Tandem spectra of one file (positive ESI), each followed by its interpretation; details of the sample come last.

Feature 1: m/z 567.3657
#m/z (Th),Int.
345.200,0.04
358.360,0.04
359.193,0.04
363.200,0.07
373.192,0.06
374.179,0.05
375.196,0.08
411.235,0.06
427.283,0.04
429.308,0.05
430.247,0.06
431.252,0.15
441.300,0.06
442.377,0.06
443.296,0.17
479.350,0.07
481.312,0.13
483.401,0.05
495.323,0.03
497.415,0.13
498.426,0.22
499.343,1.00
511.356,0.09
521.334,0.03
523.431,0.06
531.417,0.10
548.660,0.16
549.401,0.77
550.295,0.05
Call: Best ion formula, uncertain: C35H51O6+. This scan alone may not settle the call. Much of the strong signal is not assigned to this ion. RT = 10.1 min

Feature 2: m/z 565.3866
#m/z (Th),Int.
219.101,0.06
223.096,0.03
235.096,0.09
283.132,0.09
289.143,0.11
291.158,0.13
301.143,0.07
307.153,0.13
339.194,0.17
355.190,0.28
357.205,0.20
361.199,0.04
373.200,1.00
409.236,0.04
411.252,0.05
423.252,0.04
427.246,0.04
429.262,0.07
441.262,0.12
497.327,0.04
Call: Best ion formula, uncertain: C36H53O5+. Class: Prenol lipids. Confidence 0.88. RT = 10.1 min.
Peak formulas, by exact mass: 219.101 C13H15O3+; 235.096 C13H15O4+; 283.132 C18H19O3+; 289.143 C17H21O4+; 291.158 C17H23O4+; 301.143 C18H21O4+; 307.153 C17H23O5+; 339.194 C22H27O3+; 355.190 C22H27O4+; 357.205 C22H29O4+; 361.199 C21H29O5+; 373.200 C22H29O5+; 409.236 C26H33O4+; 411.252 C26H35O4+; 427.246 C26H35O5+; 429.262 C26H37O5+; 441.262 C27H37O5+; 497.327 C31H45O5+ loss of C5H8

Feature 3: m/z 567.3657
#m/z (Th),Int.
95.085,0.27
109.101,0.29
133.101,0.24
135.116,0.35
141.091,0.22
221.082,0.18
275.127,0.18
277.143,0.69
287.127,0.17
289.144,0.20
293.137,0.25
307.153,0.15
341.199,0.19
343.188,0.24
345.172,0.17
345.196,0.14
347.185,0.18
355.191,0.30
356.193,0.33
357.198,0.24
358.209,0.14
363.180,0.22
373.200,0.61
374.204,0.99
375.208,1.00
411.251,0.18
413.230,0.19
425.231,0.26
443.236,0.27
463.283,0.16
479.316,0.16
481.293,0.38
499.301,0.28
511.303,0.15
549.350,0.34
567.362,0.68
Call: Losses from the precursor: C4H8 to 511.303. Fragments with one fitting formula: 141.091 C8H13O2+, 135.116 C10H15+, 133.101 C10H13+, 109.101 C8H13+, 95.085 C7H11+. RT = 10.1 min

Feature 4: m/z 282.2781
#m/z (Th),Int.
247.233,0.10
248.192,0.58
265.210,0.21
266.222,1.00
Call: Best ion formula, uncertain: C18H36NO+. Much of the strong signal is not assigned to this ion. RT = 10.1 min

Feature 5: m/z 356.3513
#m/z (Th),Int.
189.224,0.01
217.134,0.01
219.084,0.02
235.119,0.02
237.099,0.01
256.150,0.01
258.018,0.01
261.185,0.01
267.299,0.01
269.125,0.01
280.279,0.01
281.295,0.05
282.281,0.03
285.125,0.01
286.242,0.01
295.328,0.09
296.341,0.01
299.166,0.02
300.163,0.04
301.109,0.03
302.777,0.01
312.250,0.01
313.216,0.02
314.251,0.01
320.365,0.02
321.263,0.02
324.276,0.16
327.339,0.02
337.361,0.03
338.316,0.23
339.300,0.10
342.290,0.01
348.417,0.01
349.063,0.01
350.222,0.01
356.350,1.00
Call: Composition C22H46NO2+; not identified further. RT = 10.0 min

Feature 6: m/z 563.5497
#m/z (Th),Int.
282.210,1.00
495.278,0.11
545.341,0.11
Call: Best ion formula, uncertain: C36H71N2O2+. This scan alone may not settle the call. RT = 10.1 min

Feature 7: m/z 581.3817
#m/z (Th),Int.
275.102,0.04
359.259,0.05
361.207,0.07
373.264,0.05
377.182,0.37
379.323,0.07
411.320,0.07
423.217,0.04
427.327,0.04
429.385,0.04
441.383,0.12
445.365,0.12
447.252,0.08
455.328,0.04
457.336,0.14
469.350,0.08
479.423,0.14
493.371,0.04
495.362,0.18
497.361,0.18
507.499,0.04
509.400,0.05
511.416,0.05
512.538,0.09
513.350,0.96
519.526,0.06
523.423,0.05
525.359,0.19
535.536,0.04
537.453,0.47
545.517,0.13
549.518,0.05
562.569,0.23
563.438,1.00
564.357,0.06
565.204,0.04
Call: Best ion formula, uncertain: C36H53O6+. This scan alone may not settle the call. Much of the strong signal is not assigned to this ion. RT = 10.1 min

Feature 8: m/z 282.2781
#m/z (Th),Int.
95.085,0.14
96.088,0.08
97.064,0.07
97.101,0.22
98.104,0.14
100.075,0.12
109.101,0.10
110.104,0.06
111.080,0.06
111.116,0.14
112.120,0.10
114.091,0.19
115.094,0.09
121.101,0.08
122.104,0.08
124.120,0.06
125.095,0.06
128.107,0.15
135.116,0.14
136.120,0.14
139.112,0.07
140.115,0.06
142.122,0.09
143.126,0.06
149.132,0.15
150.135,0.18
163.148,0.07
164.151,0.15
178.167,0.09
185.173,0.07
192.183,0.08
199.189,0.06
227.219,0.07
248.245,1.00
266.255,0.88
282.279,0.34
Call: Composition C18H36NO+; not identified further. Much of the strong signal is not assigned to this ion. RT = 10.0 min

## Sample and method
Source given for the study: soil microbial community
Instrument: LTQ Orbitrap Velos Pro
Study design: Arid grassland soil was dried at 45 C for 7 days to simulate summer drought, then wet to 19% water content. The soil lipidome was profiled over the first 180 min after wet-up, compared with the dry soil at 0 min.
Treatment: dry soil, no rewetting
Method: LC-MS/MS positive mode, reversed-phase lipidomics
Time: 0 min after wet-up
Material: arid grassland soil
Data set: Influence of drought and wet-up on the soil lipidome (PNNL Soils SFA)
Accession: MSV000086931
